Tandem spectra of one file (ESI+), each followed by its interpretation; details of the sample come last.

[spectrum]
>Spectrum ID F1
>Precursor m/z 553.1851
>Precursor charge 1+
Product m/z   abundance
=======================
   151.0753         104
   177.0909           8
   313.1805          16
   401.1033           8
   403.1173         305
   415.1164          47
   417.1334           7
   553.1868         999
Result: Ranked ion formulas (unconfirmed): C33H29O8+ (100% of fragment height). The first would be C33H28O8 as [M+H]+. If C33H29O8+: fragments: 415.1164 C25H19O6+, 403.1173 C24H19O6+, 151.0753 C9H11O2+. Observed at 455 s.

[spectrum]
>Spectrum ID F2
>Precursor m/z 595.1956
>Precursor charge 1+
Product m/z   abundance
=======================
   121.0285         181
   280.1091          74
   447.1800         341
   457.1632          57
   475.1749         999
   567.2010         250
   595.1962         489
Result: Ion formula probably C35H31O9+. A better scan would help confirm this. Confidence 0.76. Observed at 461 s.

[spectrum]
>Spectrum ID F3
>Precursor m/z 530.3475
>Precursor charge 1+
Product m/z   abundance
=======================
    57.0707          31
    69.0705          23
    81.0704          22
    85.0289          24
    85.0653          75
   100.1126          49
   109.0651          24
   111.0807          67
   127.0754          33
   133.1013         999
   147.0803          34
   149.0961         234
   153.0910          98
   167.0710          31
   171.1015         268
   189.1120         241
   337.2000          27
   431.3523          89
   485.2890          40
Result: Peaks explained: 171.1015 C9H15O3+, 133.1013 C10H13+. Likely formula C31H44O6 ([M+NH4]+, ion C31H48NO6+). Likely class: Benzene and substituted derivatives. Confidence 0.89. Observed at 463 s.

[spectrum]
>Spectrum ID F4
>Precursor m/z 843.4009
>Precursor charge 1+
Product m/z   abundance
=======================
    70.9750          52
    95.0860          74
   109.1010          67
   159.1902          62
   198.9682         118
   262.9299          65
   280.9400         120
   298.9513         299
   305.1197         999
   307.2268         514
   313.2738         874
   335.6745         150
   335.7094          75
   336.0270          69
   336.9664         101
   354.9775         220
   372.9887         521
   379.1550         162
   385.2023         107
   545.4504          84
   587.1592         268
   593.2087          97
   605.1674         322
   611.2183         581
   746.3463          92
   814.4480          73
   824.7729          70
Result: By mass alone: 109.1010 C8H13+, 95.0860 C7H11+. Observed at 510 s.

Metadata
Species: Arisaema triphyllum
MS platform: Orbitrap Fusion
Setting: botanical garden, adult live plants
Material: leaf
Title: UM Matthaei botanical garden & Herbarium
